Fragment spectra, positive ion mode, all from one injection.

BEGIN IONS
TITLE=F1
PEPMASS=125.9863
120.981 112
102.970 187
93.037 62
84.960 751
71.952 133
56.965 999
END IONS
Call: Likely inorganic or metal-containing ion. (p = 0.80). Retention 108 s.

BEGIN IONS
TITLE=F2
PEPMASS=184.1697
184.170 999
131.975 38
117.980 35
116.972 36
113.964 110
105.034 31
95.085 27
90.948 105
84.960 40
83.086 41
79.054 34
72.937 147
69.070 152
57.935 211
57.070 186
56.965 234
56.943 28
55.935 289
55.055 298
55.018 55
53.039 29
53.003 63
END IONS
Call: Composition C11H22NO+; not identified further. Retention 108 s.

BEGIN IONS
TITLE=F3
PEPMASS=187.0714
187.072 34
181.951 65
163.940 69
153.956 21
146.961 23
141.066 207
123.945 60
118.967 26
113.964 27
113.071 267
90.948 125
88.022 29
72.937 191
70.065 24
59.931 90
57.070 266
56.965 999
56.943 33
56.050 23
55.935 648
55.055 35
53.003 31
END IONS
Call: Composition C7H11N2O4+; not identified further. A better scan would help confirm this. Some main peaks are unassigned, so the spectrum may be mixed. Retention 106 s.

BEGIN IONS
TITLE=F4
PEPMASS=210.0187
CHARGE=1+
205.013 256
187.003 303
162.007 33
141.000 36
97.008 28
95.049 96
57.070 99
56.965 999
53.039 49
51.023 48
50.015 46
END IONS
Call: No annotation. Retention 107 s.

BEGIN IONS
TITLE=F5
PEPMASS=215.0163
160.023 35
159.031 53
158.027 593
145.068 23
142.004 47
141.001 601
105.045 164
96.053 106
95.049 941
81.034 48
77.039 103
72.081 31
57.070 183
55.018 31
54.042 37
53.039 759 C4H5+
53.003 46 C3HO+
52.027 87
51.023 999 C4H3+
50.016 605 C4H2+•
END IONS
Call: Best ion formula, uncertain: C6H8NaO7+. This ion alone may not settle the call. (p = 0.68). Retention 105 s.

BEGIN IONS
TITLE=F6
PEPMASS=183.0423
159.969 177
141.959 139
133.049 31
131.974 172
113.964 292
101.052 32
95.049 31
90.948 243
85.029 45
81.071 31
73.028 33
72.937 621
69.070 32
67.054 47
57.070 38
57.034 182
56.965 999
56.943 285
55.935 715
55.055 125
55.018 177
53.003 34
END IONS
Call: Probably not a sample metabolite as such: iron adduct ion, FeC3H15N2O3+. (p = 0.77). Retention 106 s.

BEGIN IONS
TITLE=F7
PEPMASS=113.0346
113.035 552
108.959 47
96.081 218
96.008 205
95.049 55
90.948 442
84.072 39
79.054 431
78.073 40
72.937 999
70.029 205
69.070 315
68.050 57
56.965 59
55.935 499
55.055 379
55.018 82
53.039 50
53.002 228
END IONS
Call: Composition C4H5N2O2+; not identified further. Some main peaks are unassigned, so the spectrum may be mixed. Retention 105 s.

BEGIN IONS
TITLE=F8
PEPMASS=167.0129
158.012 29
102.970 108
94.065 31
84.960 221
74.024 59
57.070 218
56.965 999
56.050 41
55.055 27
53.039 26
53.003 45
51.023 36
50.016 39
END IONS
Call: Likely inorganic or metal-containing ion. (p = 0.80). Retention 106 s.

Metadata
Source: Homo sapiens
Mass spectrometer: Q Exactive
Clinical group: first episode psychosis
Material: plasma
Title: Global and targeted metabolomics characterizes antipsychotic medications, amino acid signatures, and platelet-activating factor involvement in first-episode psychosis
